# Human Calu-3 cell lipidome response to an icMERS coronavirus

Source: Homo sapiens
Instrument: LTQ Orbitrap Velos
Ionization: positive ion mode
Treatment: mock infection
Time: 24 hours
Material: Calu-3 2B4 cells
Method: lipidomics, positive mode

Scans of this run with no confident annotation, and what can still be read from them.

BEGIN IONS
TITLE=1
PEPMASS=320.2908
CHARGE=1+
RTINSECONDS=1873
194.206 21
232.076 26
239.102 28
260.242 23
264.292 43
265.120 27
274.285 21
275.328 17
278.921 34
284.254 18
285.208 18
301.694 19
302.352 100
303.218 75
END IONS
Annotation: Best ion formula, uncertain: C19H39NNaO+. This ion alone may not settle the call. Some main peaks are unassigned, so the spectrum may be mixed.

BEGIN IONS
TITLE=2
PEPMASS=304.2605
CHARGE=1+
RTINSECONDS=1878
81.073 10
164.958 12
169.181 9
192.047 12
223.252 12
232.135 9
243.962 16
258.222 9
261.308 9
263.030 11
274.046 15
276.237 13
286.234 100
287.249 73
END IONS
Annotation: Best ion formula, uncertain: C18H35NNaO+. This ion alone may not settle the call. Some main peaks are unassigned, so the spectrum may be mixed.

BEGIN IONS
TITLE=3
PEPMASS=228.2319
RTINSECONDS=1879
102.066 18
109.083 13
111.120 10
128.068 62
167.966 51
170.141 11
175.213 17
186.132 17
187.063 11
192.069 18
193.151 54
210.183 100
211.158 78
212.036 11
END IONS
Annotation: Best ion formula, uncertain: C14H30NO+. This scan alone may not settle the call. Some main peaks are unassigned, so the spectrum may be mixed.

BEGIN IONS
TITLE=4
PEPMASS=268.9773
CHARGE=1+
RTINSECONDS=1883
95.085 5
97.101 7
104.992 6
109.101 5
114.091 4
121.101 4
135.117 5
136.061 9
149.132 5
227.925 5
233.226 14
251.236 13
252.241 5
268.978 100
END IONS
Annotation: No formula scored well. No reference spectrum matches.

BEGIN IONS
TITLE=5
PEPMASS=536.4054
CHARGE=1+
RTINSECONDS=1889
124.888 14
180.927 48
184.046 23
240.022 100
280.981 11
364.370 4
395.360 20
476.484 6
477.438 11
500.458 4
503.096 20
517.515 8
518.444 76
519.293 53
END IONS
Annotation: The ion is C28H59NO6P+. This scan alone may not settle the call.

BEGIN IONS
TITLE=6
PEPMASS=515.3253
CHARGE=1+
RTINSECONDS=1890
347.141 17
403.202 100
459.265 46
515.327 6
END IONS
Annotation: Ion C31H48O4P+, likely [M+H]+ of C31H47O4P; structure open.
Assigned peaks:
- 515.327 C31H48O4P+ precursor
- 459.265 C27H40O4P+ (C4H8 lost)
- 403.202 C23H32O4P+ (C8H16 lost)
- 347.141 C19H24O4P+ (C12H24 lost)

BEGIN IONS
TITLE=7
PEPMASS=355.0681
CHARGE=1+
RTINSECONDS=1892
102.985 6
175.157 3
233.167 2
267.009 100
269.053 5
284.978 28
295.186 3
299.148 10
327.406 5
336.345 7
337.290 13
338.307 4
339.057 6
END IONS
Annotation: Likely siloxane background ion. This scan alone may not settle the call.

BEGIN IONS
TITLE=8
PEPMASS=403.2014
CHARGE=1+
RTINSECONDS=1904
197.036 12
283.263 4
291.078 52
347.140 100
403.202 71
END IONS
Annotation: Best ion formula, uncertain: C23H32O4P+.
Assigned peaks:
- 403.202 C23H32O4P+ precursor
- 347.140 C19H24O4P+ (C4H8 lost)
- 291.078 C15H16O4P+ (C8H16 lost)
- 197.036 C9H10O3P+
Chance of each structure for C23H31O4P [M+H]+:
- Cc1cc2c(c(C(C)(C)C)c1)OP(=O)(O)Oc1c(cc(C)cc1C(C)(C)C)C2 (0.27)
- none of these (0.73)

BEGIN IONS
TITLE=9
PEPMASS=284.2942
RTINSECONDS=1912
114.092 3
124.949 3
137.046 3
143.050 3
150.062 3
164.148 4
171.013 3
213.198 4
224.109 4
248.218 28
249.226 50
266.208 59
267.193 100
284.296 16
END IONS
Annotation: Best ion formula, uncertain: C18H38NO+. This scan alone may not settle the call. Some main peaks are unassigned, so the spectrum may be mixed.

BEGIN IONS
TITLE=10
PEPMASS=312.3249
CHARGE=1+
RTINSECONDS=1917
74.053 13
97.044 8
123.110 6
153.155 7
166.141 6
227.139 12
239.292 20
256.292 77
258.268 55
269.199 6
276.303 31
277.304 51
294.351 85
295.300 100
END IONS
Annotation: Best ion formula, uncertain: C20H42NO+.

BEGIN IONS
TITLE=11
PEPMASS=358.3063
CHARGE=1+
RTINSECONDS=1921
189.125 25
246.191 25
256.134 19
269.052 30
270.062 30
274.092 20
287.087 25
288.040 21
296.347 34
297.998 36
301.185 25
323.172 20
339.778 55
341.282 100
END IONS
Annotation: The ion is C22H41NNaO+. This ion alone may not settle the call.

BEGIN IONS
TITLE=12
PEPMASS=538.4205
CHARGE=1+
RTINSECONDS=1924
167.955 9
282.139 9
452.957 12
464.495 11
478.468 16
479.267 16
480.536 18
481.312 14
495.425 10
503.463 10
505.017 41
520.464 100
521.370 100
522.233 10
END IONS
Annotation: The ion is C28H61NO6P+. This scan alone may not settle the call.

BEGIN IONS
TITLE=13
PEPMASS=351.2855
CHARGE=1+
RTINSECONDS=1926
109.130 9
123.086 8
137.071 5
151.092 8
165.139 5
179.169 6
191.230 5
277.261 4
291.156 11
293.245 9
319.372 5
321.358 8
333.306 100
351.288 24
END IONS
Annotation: Best ion formula, uncertain: C20H40NaO3+. This ion alone may not settle the call. Some main peaks are unassigned, so the spectrum may be mixed.

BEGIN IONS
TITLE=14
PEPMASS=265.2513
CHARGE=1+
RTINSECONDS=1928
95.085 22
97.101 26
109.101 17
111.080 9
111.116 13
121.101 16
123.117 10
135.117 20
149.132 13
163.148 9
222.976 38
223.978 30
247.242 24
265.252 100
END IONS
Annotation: The ion is C18H33O+.
Assigned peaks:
- 265.252 C18H33O+ precursor
- 247.242 C18H31+ (H2O lost)
- 163.148 C12H19+ (C6H14O lost)
- 149.132 C11H17+ (C7H16O lost)
- 135.117 C10H15+ (C8H18O lost)
- 123.117 C9H15+ (C9H18O lost)
- 121.101 C9H13+ (C9H20O lost)
- 111.116 C8H15+ (C10H18O lost)
- 111.080 C7H11O+ (C11H22 lost)
- 109.101 C8H13+ (C10H20O lost)
- 97.101 C7H13+ (C11H20O lost)
- 95.085 C7H11+ (C11H22O lost)

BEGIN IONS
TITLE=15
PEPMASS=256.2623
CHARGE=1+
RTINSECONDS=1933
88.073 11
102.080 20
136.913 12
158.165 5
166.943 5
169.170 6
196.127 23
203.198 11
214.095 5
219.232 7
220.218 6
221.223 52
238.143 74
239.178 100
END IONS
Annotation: Best ion formula, uncertain: C16H34NO+. This scan alone may not settle the call. Some main peaks are unassigned, so the spectrum may be mixed.

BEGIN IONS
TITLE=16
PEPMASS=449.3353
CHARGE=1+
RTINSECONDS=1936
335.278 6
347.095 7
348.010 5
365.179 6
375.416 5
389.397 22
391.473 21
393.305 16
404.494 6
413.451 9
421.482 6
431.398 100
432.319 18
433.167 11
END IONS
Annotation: Best ion formula, uncertain: C26H45N2O4+. This scan alone may not settle the call. Some main peaks are unassigned, so the spectrum may be mixed.

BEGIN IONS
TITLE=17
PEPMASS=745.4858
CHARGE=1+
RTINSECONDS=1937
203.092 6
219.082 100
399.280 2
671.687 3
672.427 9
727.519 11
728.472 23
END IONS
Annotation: Best ion formula, uncertain: C44H65N4O6+. This ion alone may not settle the call.

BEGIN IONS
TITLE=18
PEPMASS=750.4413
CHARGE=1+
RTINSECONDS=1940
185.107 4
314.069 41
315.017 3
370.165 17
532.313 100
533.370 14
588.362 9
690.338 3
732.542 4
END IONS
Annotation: Ion C44H61N3NaO6+, likely [M+Na]+ of C44H61N3O6; structure open. This scan alone may not settle the call.
Assigned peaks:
- 533.370 C32H50N2NaO3+
- 532.313 C30H43N3NaO4+
- 370.165 C21H24NO5+
- 185.107 C12H13N2+
Chance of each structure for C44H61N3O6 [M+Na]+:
- CC(C)(C)c1cc(Cn2c(=O)n(Cc3cc(C(C)(C)C)c(O)c(C(C)(C)C)c3)c(=O)n(Cc3cc(C(C)(C)C)c(O)c(C(C)(C)C)c3)c2=O)ccc1O (0.17)
- none of these (0.83)

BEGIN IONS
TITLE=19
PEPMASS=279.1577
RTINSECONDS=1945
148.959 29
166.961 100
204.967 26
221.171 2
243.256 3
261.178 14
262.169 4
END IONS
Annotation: The ion is C16H23O4+. This scan alone may not settle the call. Some main peaks are unassigned, so the spectrum may be mixed.

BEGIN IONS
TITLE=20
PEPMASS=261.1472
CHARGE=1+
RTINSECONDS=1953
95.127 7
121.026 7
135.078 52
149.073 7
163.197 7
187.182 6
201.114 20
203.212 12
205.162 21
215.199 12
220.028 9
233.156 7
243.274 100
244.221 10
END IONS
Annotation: Best ion formula, uncertain: C16H21O3+. This scan alone may not settle the call. Some main peaks are unassigned, so the spectrum may be mixed.

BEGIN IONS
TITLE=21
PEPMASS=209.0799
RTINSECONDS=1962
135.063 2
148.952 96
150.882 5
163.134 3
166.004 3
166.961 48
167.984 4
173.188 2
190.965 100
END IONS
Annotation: Best ion formula, uncertain: C11H13O4+. This scan alone may not settle the call. Some main peaks are unassigned, so the spectrum may be mixed.

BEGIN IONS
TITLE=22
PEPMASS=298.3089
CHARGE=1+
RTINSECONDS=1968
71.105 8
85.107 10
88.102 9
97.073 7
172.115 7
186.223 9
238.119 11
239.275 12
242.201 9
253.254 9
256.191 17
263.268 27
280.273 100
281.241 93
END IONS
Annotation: Best ion formula, uncertain: C19H40NO+.

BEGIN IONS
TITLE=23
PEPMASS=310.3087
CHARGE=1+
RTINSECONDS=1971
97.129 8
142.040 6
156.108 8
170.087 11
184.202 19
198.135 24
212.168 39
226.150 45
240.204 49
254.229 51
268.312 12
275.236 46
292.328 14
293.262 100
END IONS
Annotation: Best ion formula, uncertain: C20H40NO+. This scan alone may not settle the call. Some main peaks are unassigned, so the spectrum may be mixed.

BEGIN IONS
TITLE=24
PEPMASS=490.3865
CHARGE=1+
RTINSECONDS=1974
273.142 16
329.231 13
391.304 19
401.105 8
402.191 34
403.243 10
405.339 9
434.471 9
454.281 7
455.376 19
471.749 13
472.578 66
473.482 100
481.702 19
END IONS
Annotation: Best ion formula, uncertain: C30H52NO4+. Some main peaks are unassigned, so the spectrum may be mixed.

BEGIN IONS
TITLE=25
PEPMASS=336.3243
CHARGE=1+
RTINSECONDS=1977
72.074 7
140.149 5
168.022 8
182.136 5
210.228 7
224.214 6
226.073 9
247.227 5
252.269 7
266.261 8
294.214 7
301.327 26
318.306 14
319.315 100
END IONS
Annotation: Best ion formula, uncertain: C22H42NO+. This scan alone may not settle the call.

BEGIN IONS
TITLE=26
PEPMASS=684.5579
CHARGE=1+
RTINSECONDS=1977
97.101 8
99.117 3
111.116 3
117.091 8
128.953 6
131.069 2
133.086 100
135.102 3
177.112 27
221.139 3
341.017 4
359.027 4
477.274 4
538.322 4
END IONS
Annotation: [M+NH4]+ of C36H74O10; a weak lead is CCCCCCCCCCCCCCCCCCOCCOCCOCCOCCOCCOCCOCCOCCOCCO or something close to it. Likely class: Organooxygen compounds.
Assigned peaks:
- 117.091 C6H13O2+
- 97.101 C7H13+
Chance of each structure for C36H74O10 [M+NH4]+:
- CCCCCCCCCCCCCCCCCCOCCOCCOCCOCCOCCOCCOCCOCCOCCO (0.61)
- none of these (0.39)

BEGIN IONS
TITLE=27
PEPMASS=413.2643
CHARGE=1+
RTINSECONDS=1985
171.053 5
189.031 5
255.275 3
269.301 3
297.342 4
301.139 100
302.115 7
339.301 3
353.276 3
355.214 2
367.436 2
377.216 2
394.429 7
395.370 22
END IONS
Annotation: Best ion formula, uncertain: C24H38NaO4+.

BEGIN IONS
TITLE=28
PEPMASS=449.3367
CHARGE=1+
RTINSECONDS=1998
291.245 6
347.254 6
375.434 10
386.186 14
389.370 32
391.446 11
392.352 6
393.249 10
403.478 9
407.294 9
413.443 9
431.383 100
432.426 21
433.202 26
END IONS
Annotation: Best ion formula, uncertain: C26H45N2O4+. This scan alone may not settle the call. Some main peaks are unassigned, so the spectrum may be mixed.

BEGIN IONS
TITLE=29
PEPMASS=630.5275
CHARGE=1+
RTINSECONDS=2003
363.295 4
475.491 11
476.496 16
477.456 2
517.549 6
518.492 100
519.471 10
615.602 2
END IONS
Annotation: Likely inorganic or metal-containing ion. This scan alone may not settle the call.
